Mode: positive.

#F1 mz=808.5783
- (57.070,3%)
- (67.054,7%) (C5H7+)
- (69.070,7%) (C5H9+)
- (71.073,4%)
- (79.054,2%)
- (81.070,9%) (C6H9+)
- (83.085,7%) (C6H11+)
- (86.096,41%) (C5H12N+)
- (87.100,3%)
- (93.070,3%)
- (95.085,10%) (C7H11+)
- (97.101,4%)
- (107.085,3%)
- (109.101,5%) (C8H13+)
- (121.101,4%)
- (135.117,3%)
- (146.981,100%) (C2H5NaO4P+)
- (147.985,3%)
- (188.008,6%) (C4H8NNaO4P+)
- (262.252,4%)
- (467.252,2%)
- (602.520,3%)
- (603.532,7%)
- (604.537,2%)
- (623.494,2%)
- (624.501,9%)
- (625.513,19%)
- (626.515,5%)
- (748.491,7%)
- (749.503,16%)
- (750.506,3%)
- (808.577,18%) (C44H84NNaO8P+ (precursor))
What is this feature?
Likely formula C44H84NO8P ([M+Na]+, ion C44H84NNaO8P+). Likely class: Glycerophospholipids. Estimated probability 0.81. RT = 560 s

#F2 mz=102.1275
- (56.050,1%)
- (57.070,9%) (C4H9+ loss of C2H7N)
- (58.065,5%) (C3H8N+ loss of C3H8)
- (59.060,5%)
- (60.045,1%)
- (60.056,3%)
- (60.064,1%)
- (72.081,2%) (C4H10N+ loss of C2H6)
- (74.060,1%)
- (74.096,13%) (C4H12N+ loss of C2H4)
- (84.081,2%)
- (85.028,1%)
- (85.064,1%)
- (86.035,1%)
- (102.127,100%) (C6H16N+ (precursor))
What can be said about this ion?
Tentatively Triethylamine, CCN(CC)CC (C6H15N, [M+H]+). Likely class: Organonitrogen compounds. Estimated probability 0.61. RT = 566 s.
Candidates for C6H15N [M+H]+, with the chance of each: Triethylamine, CCN(CC)CC, p=0.61; N,N-dimethylbutylamine, CCCCN(C)C, p=0.04; hexylamine, CCCCCCN, p=0.03; not listed, p=0.32

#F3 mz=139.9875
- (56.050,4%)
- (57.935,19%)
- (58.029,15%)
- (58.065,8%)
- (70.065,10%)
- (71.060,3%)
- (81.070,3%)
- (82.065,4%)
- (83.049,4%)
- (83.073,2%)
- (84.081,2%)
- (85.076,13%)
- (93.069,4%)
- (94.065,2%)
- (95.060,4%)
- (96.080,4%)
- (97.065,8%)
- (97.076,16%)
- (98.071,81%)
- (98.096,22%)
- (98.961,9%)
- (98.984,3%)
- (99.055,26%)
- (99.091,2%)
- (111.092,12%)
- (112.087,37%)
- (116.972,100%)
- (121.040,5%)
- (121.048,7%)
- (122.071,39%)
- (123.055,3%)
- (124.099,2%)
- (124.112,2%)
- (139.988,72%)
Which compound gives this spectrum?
Unknown. RT = 567 s

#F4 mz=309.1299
- (59.049,2%) (C3H7O+)
- (67.054,1%) (C5H7+)
- (98.060,1%)
- (136.061,1%)
- (207.065,1%) (C11H11O4+ loss of C3H11NaO2)
- (291.195,1%)
- (309.130,100%) (C14H22NaO6+ (precursor))
Identity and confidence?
Likely formula C14H22O6 ([M+Na]+, ion C14H22NaO6+). This scan alone may not settle the call. Estimated probability 0.70. RT = 561 s

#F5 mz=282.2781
- (55.054,2%) (C4H7+)
- (57.070,5%) (C4H9+)
- (69.070,9%) (C5H9+)
- (71.085,5%) (C5H11+)
- (81.070,6%) (C6H9+)
- (83.085,8%) (C6H11+ loss of C12H25NO)
- (85.101,2%) (C6H13+ loss of C12H23NO)
- (93.070,2%) (C7H9+ loss of C11H27NO)
- (95.085,6%) (C7H11+ loss of C11H25NO)
- (97.065,2%) (C6H9O+ loss of C12H27N)
- (97.101,7%) (C7H13+ loss of C11H23NO)
- (100.076,2%) (C5H10NO+ loss of C13H26)
- (107.085,1%) (C8H11+ loss of C10H25NO)
- (109.101,5%) (C8H13+ loss of C10H23NO)
- (111.080,4%) (C7H11O+ loss of C11H25N)
- (111.116,2%) (C8H15+ loss of C10H21NO)
- (121.100,2%) (C9H13+ loss of C9H23NO)
- (123.116,2%) (C9H15+ loss of C9H21NO)
- (125.096,1%) (C8H13O+ loss of C10H23N)
- (134.095,2%)
- (135.117,2%) (C10H15+ loss of C8H21NO)
- (136.061,2%)
- (139.111,1%) (C9H15O+ loss of C9H21N)
- (149.132,1%) (C11H17+ loss of C7H19NO)
- (165.126,1%)
- (168.077,1%)
- (211.136,1%)
- (231.899,4%)
- (236.877,1%)
- (242.075,19%)
- (247.242,2%) (C18H31+ loss of H2O + NH3)
- (254.914,1%)
- (259.896,1%)
- (265.106,4%)
- (265.253,2%) (C18H33O+ loss of NH3)
- (282.278,100%) (C18H36NO+ (precursor))
Which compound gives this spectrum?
Ion formula C18H36NO+; adduct and structure open. Likely class: Fatty Acyls. Estimated probability 0.99. RT = 569 s

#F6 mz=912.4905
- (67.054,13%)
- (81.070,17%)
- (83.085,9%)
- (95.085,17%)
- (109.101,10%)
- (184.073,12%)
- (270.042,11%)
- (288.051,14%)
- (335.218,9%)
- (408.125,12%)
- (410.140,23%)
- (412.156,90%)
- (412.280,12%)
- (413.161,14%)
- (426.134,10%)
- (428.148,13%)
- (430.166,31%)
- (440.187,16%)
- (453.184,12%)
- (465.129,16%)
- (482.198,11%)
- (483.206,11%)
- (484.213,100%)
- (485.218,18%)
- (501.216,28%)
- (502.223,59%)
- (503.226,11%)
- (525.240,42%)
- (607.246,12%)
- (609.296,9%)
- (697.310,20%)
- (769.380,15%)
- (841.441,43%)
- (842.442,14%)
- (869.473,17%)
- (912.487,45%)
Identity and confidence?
Fragments with one fitting formula: 109.101 C8H13+, 95.085 C7H11+, 83.085 C6H11+, 81.070 C6H9+, 67.054 C5H7+. RT = 563 s

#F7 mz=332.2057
- (70.009,20%)
- (81.070,27%) (C6H9+)
- (84.044,18%) (C4H6NO+)
- (91.054,12%) (C7H7+)
- (93.070,15%) (C7H9+)
- (95.049,20%) (C6H7O+)
- (95.085,19%) (C7H11+)
- (100.039,7%) (C4H6NO2+)
- (102.055,31%) (C4H8NO2+)
- (105.070,13%) (C8H9+)
- (107.086,30%) (C8H11+)
- (109.101,26%) (C8H13+)
- (113.059,7%) (C6H9O2+)
- (121.101,16%) (C9H13+)
- (123.043,20%) (C7H7O2+)
- (126.054,6%) (C6H8NO2+)
- (133.101,20%) (C10H13+ loss of C6H17NO6)
- (135.117,27%) (C10H15+ loss of C6H15NO6)
- (141.054,13%) (C7H9O3+ loss of C9H21NO3)
- (144.065,14%) (C6H10NO3+ loss of C10H20O3)
- (145.100,6%) (C11H13+ loss of C5H17NO6)
- (147.117,24%) (C11H15+ loss of C5H15NO6)
- (149.132,15%) (C11H17+ loss of C5H13NO6)
- (152.034,57%) (C7H6NO3+ loss of C9H24O3)
- (161.131,19%) (C12H17+ loss of C4H13NO6)
- (163.148,99%) (C12H19+ loss of C4H11NO6)
- (170.044,47%) (C7H8NO4+ loss of C9H22O2)
- (188.055,100%) (C7H10NO5+ loss of C9H20O)
- (189.126,15%) (C13H17O+ loss of C3H13NO5)
- (189.162,13%) (C14H21+ loss of C2H9NO6)
- (191.178,16%)
- (270.147,6%)
- (304.189,71%)
- (305.192,6%)
- (313.215,14%)
- (314.173,25%)
Annotation?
Ion formula probably C16H30NO6+. This scan alone may not settle the call. Estimated probability 0.76. RT = 568 s

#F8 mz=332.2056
- (67.054,6%) (C5H7+)
- (69.070,11%) (C5H9+)
- (70.008,20%)
- (81.070,26%) (C6H9+)
- (84.044,15%)
- (91.054,14%) (C7H7+)
- (93.070,13%) (C7H9+)
- (95.049,16%) (C6H7O+)
- (95.085,16%) (C7H11+)
- (100.039,6%)
- (102.054,30%)
- (105.070,12%) (C8H9+)
- (107.085,27%) (C8H11+)
- (109.101,24%) (C8H13+)
- (121.101,19%) (C9H13+)
- (123.044,18%) (C7H7O2+)
- (126.019,11%)
- (133.101,15%) (C10H13+ loss of C6H17NO6)
- (135.117,21%) (C10H15+ loss of C6H15NO6)
- (141.054,15%) (C7H9O3+ loss of C9H21NO3)
- (144.065,14%)
- (147.116,22%) (C11H15+ loss of C5H15NO6)
- (149.132,12%) (C11H17+ loss of C5H13NO6)
- (152.034,58%) (C7H6NO3+ loss of C9H24O3)
- (161.133,16%) (C12H17+ loss of C4H13NO6)
- (163.148,100%) (C12H19+ loss of C4H11NO6)
- (170.044,35%) (C7H8NO4+ loss of C9H22O2)
- (188.055,99%) (C7H10NO5+ loss of C9H20O)
- (189.127,15%) (C13H17O+ loss of C3H13NO5)
- (191.179,12%) (C14H23+ loss of C2H7NO6)
- (270.147,7%)
- (287.055,6%)
- (288.158,7%)
- (304.190,47%)
- (313.215,13%)
- (314.174,20%)
Best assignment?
Ion formula probably C16H30NO6+. This scan alone may not settle the call. Estimated probability 0.79. RT = 557 s

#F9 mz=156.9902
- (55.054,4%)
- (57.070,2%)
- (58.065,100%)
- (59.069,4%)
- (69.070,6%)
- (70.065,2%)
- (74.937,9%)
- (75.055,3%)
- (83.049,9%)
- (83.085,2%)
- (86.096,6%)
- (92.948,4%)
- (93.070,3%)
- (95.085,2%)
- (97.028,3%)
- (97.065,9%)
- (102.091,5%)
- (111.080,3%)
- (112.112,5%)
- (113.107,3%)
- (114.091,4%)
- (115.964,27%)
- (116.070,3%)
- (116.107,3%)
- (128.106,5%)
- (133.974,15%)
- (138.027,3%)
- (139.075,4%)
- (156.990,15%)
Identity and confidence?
Unassigned. RT = 558 s

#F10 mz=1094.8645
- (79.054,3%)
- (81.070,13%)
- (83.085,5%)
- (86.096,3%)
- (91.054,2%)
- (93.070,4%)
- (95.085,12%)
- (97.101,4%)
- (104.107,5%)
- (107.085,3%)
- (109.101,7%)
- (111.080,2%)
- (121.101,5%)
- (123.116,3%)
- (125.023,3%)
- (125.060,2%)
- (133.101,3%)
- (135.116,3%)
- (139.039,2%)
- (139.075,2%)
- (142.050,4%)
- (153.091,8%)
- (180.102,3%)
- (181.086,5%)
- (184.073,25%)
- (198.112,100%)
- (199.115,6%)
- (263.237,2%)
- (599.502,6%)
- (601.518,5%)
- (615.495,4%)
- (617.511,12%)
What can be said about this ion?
Fragments with one fitting formula: 109.101 C8H13+, 95.085 C7H11+, 81.070 C6H9+. RT = 565 s

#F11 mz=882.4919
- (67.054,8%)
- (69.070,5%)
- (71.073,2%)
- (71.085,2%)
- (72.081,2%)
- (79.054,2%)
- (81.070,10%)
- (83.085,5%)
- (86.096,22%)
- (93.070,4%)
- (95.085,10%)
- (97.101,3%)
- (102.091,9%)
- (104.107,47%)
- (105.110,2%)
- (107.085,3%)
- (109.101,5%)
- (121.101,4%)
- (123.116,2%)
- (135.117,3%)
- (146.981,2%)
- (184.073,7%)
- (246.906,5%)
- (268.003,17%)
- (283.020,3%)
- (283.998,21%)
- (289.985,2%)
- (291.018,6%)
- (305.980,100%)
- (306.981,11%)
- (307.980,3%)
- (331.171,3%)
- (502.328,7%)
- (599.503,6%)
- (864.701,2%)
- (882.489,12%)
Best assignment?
Fragments with one fitting formula: 109.101 C8H13+, 104.107 C5H14NO+, 102.091 C5H12NO+, 95.085 C7H11+, 86.096 C5H12N+, 81.070 C6H9+, 67.054 C5H7+. Commonly read as 104.107 (choline), though other structures fit. RT = 563 s

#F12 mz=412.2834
- (69.070,2%)
- (95.085,4%) (C7H11+)
- (97.065,5%) (C6H9O+)
- (107.085,3%)
- (109.101,4%)
- (119.085,5%) (C9H11+)
- (121.101,3%)
- (126.055,3%)
- (140.034,3%)
- (143.085,10%) (C11H11+)
- (145.101,2%)
- (147.117,2%)
- (157.101,2%)
- (161.132,3%)
- (168.102,3%)
- (170.117,17%) (C9H16NO2+)
- (171.117,2%)
- (182.117,68%) (C10H16NO2+)
- (183.120,4%)
- (196.096,10%) (C10H14NO3+)
- (196.133,7%) (C11H18NO2+)
- (199.147,3%)
- (201.163,5%) (C15H21+)
- (213.163,13%) (C16H21+ loss of C10H17NO3)
- (214.107,100%)
- (215.110,6%)
- (217.194,8%) (C16H25+ loss of C10H13NO3)
- (224.164,7%) (C13H22NO2+ loss of C13H16O)
- (225.163,10%) (C17H21+ loss of C9H17NO3)
- (231.174,8%) (C16H23O+ loss of C10H15NO2)
- (243.173,4%) (C17H23O+ loss of C9H15NO2)
- (355.212,3%)
- (384.289,8%) (C25H38NO2+ loss of CO)
- (394.273,23%) (C26H36NO2+ loss of H2O)
- (395.276,4%)
- (412.283,48%) (C26H38NO3+ (precursor))
Which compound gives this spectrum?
Ion formula C26H38NO3+; adduct and structure open. Likely class: Prenol lipids. Estimated probability 0.99. RT = 561 s

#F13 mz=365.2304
- (67.054,9%) (C5H7+)
- (81.070,10%) (C6H9+)
- (95.049,23%) (C6H7O+)
- (95.085,19%) (C7H11+)
- (105.070,7%) (C8H9+)
- (107.086,9%) (C8H11+)
- (108.089,5%)
- (109.066,5%)
- (109.101,28%) (C8H13+)
- (119.085,23%) (C9H11+)
- (121.101,33%) (C9H13+)
- (123.044,34%) (C7H7O2+)
- (133.101,19%) (C10H13+)
- (137.020,5%)
- (141.054,32%) (C7H9O3+)
- (145.101,11%) (C11H13+)
- (147.116,23%) (C11H15+)
- (153.091,7%) (C9H13O2+)
- (168.101,11%)
- (173.133,6%) (C13H17+ loss of C8H16O5)
- (187.148,7%) (C14H19+ loss of C7H14O5)
- (189.163,41%) (C14H21+ loss of C7H12O5)
- (194.202,5%)
- (198.112,100%)
- (201.163,5%) (C15H21+ loss of C6H12O5)
- (205.159,5%)
- (221.116,6%) (C13H17O3+ loss of C8H16O2)
- (225.127,6%)
- (231.136,8%)
- (243.138,9%)
- (283.205,6%) (C20H27O+ loss of CH6O4)
- (311.199,25%) (C21H27O2+ loss of 3 H2O)
- (325.140,8%)
- (329.211,68%) (C21H29O3+ loss of 2 H2O)
- (347.221,41%) (C21H31O4+ loss of H2O)
- (365.230,26%) (C21H33O5+ (precursor))
Annotation?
Likely formula C21H32O5 ([M+H]+, ion C21H33O5+). Estimated probability 0.94. RT = 559 s

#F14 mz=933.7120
- (67.054,18%) (C5H7+)
- (69.070,10%) (C5H9+)
- (71.085,5%) (C5H11+)
- (79.054,5%) (C6H7+)
- (81.070,23%) (C6H9+)
- (83.085,8%) (C6H11+)
- (93.070,10%) (C7H9+)
- (95.085,21%) (C7H11+)
- (97.101,6%) (C7H13+)
- (105.070,4%) (C8H9+)
- (107.085,7%) (C8H11+)
- (109.101,15%) (C8H13+)
- (119.085,5%) (C9H11+)
- (121.101,9%) (C9H13+)
- (123.116,6%) (C9H15+)
- (133.101,4%) (C10H13+)
- (135.116,7%) (C10H15+)
- (147.116,4%) (C11H15+)
- (149.132,4%) (C11H17+)
- (184.073,4%) (C9H12O4+•)
- (259.206,7%) (C18H27O+)
- (305.979,4%)
- (306.279,3%)
- (333.202,11%) (C18H30NaO4+)
- (335.218,23%) (C18H32NaO4+)
- (337.273,4%) (C21H37O3+)
- (339.288,4%) (C21H39O3+)
- (599.501,5%)
- (603.532,5%)
- (615.495,5%)
- (617.511,5%)
- (637.479,6%)
- (651.457,4%) (C39H64NaO6+)
- (653.472,29%) (C39H66NaO6+)
- (654.476,6%)
- (933.711,100%) (C57H98NaO8+ (precursor))
Annotation?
Ion formula probably C57H98NaO8+. RT = 561 s

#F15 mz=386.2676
- (81.070,4%)
- (93.070,3%)
- (95.085,9%) (C7H11+)
- (105.070,3%)
- (107.085,4%) (C8H11+)
- (109.101,3%)
- (119.085,7%) (C9H11+)
- (121.101,4%)
- (131.085,3%)
- (135.117,5%) (C10H15+)
- (145.101,4%)
- (147.117,4%)
- (149.132,3%)
- (170.117,45%) (C9H16NO2+)
- (171.119,3%)
- (173.132,32%) (C13H17+)
- (175.148,12%) (C13H19+)
- (182.117,6%) (C10H16NO2+)
- (187.148,5%) (C14H19+ loss of C10H17NO3)
- (188.055,3%)
- (189.163,6%) (C14H21+ loss of C10H15NO3)
- (191.179,14%) (C14H23+ loss of C10H13NO3)
- (196.096,9%) (C10H14NO3+ loss of C14H22)
- (196.133,26%) (C11H18NO2+ loss of C13H18O)
- (197.134,3%)
- (199.148,9%) (C15H19+ loss of C9H17NO3)
- (201.163,3%)
- (214.107,100%)
- (215.110,5%)
- (217.158,4%)
- (247.166,5%)
- (311.188,6%)
- (358.273,3%)
- (368.257,43%) (C24H34NO2+ loss of H2O)
- (369.260,8%)
- (386.268,58%) (C24H36NO3+ (precursor))
Which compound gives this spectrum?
Likely formula C24H35NO3 ([M+H]+, ion C24H36NO3+). Estimated probability 0.91. RT = 557 s

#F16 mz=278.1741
- (55.054,2%) (C4H7+)
- (59.049,3%) (C3H7O+)
- (67.054,4%) (C5H7+)
- (69.070,2%) (C5H9+)
- (71.085,1%)
- (79.054,1%)
- (81.070,4%) (C6H9+ loss of C10H15NO3)
- (93.070,2%) (C7H9+ loss of C9H15NO3)
- (95.085,4%) (C7H11+ loss of C9H13NO3)
- (97.101,4%) (C7H13+ loss of C9H11NO3)
- (105.070,1%) (C8H9+ loss of C8H15NO3)
- (107.085,2%) (C8H11+ loss of C8H13NO3)
- (109.101,2%) (C8H13+ loss of C8H11NO3)
- (119.085,1%)
- (121.101,1%)
- (123.116,1%) (C9H15+ loss of C7H9NO3)
- (133.101,1%)
- (135.116,2%) (C10H15+ loss of C6H9NO3)
- (140.034,20%) (C6H6NO3+ loss of C10H18)
- (141.037,1%)
- (147.116,1%) (C11H15+ loss of C5H9NO3)
- (149.023,2%) (C8H5O3+ loss of C8H19N)
- (149.132,1%)
- (154.049,7%) (C7H8NO3+ loss of C9H16)
- (168.065,2%) (C8H10NO3+ loss of C8H14)
- (182.081,5%) (C9H12NO3+ loss of C7H12)
- (205.085,1%)
- (208.096,5%) (C11H14NO3+ loss of C5H10)
- (217.085,4%)
- (219.056,3%)
- (222.113,1%)
- (232.067,1%)
- (233.080,1%)
- (260.063,1%)
- (261.075,1%)
- (278.174,100%) (C16H24NO3+ (precursor))
What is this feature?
Likely formula C16H23NO3 ([M+H]+, ion C16H24NO3+). Estimated probability 0.88. RT = 568 s.
Candidates for C16H23NO3 [M+H]+, with the chance of each: Cordypyridone B, C=CC1(C)CC(C)CC(C)C1c1c(O)ccn(O)c1=O, p=0.33; CC1CC(C)C2c3c(ccn(O)c3=O)OC(C)C2(C)C1, p=0.16; C=CCC1CC(C)CC(C)C1c1c(O)ccn(O)c1=O, p=0.12; Hypocrellutin A, CC1CC(C)C2c3c(ccn(O)c3=O)OC(C)(C1)C2C, p=0.10; not listed, p=0.29

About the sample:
Instrument: Q Exactive
Method: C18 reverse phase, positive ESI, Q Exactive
Time: 3 weeks
Extract: ethyl acetate
Material: fungal culture extract
Run type: medium control
Dataset: Chemical and Genetic Fungal Diversity
Accession: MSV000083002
